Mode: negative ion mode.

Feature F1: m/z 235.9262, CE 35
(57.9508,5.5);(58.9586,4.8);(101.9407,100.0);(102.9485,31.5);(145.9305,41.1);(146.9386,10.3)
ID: Likely inorganic or metal-containing ion. Confidence 0.80. Observed at 272 s.

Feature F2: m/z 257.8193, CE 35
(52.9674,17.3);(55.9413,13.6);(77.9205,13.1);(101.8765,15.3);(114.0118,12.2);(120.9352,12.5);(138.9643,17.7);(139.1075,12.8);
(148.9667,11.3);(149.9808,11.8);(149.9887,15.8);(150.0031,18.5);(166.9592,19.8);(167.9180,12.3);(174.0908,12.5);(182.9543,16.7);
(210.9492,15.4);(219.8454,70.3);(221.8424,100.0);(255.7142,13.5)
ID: Likely inorganic or metal-containing ion. Confidence 0.65. Observed at 272 s.

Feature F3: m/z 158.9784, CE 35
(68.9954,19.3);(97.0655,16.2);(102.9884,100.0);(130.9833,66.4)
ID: Reads as magnesium adduct ion (MgC3H3O6-). This scan alone may not settle the call. Confidence 0.84. Observed at 271 s.

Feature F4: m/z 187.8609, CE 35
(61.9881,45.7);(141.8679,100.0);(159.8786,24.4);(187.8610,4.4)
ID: Likely inorganic or metal-containing ion. This scan alone may not settle the call. Confidence 0.78. Observed at 271 s.

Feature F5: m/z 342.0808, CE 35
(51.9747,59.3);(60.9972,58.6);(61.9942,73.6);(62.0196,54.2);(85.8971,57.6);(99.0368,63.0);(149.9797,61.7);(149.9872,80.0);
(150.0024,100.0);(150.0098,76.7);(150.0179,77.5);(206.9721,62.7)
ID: Best ion formula, uncertain: C12H17NNaO9-. Another ion of the same compound would help confirm this. Some main peaks are unassigned, so the spectrum may be mixed. Observed at 270 s.

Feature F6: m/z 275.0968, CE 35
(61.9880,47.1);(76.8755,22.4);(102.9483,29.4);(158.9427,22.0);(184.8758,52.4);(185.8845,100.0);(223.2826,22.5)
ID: Best ion formula, uncertain: C11H16NO7-. What was isolated is the M+1 isotope of that ion. Observed at 270 s.

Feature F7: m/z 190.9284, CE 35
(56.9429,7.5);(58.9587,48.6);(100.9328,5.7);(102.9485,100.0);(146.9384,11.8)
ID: Likely inorganic or metal-containing ion. Confidence 0.80. Observed at 269 s.

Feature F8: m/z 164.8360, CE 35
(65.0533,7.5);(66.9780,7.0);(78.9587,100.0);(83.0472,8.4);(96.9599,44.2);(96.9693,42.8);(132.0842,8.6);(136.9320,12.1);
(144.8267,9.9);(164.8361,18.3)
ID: Likely inorganic or metal-containing ion. Confidence 0.80. The spectrum may be mixed. Observed at 272 s.

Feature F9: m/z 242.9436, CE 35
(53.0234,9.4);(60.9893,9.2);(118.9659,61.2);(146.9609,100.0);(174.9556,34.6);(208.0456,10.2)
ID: Likely inorganic or metal-containing ion. Confidence 0.80. Observed at 270 s.

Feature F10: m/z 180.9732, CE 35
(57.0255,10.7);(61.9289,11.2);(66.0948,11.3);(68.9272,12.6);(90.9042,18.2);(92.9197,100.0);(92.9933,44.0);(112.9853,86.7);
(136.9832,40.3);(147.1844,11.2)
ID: Best ion formula, uncertain: C3HF3NaO4-. Another ion of the same compound would help confirm this. Some main peaks are unassigned, so the spectrum may be mixed. Observed at 273 s.

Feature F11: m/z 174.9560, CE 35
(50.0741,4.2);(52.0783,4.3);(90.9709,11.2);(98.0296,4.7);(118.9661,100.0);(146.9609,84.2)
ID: Reads as calcium adduct ion (CaC3H3O6-). Confidence 0.89. Observed at 271 s.

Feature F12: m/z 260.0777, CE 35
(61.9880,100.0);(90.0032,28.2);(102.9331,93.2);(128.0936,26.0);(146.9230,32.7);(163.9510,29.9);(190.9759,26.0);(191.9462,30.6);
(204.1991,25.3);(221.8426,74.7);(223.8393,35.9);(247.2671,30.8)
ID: Ion formula C10H14NO7-; adduct and structure open. This scan alone may not settle the call. Some main peaks are unassigned, so the spectrum may be mixed. The spectrum may be mixed. Observed at 270 s.

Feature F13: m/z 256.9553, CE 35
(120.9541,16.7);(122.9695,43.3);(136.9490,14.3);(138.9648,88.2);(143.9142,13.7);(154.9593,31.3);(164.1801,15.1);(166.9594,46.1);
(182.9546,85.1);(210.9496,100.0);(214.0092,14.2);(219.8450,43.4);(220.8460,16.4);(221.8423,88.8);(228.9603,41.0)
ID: Likely inorganic or metal-containing ion. Confidence 0.80. Observed at 269 s.

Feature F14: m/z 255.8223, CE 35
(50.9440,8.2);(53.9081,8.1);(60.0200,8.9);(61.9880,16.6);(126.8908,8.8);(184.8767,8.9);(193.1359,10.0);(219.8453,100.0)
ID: Likely inorganic or metal-containing ion. This scan alone may not settle the call. Confidence 0.78. Observed at 272 s.

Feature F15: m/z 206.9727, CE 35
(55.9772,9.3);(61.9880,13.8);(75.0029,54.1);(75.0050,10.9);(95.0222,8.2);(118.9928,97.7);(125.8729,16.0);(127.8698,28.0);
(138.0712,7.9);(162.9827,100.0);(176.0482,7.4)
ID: Likely inorganic or metal-containing ion. Confidence 0.80. Observed at 271 s.

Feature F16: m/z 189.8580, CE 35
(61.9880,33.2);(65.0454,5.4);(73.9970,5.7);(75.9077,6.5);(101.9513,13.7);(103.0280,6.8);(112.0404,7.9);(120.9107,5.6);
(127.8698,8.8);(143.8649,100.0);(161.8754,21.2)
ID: Likely inorganic or metal-containing ion. This scan alone may not settle the call. Confidence 0.78. Observed at 273 s.

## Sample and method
Organism or sample type: Vibrio cholerae
Acquired on: Thermo Fusion Orbitrap
Method: rp neg
Material: bacterial cells
Strain: N16961 background
Genotype: wild type
Run details: sample source: Bacterial origin
Title: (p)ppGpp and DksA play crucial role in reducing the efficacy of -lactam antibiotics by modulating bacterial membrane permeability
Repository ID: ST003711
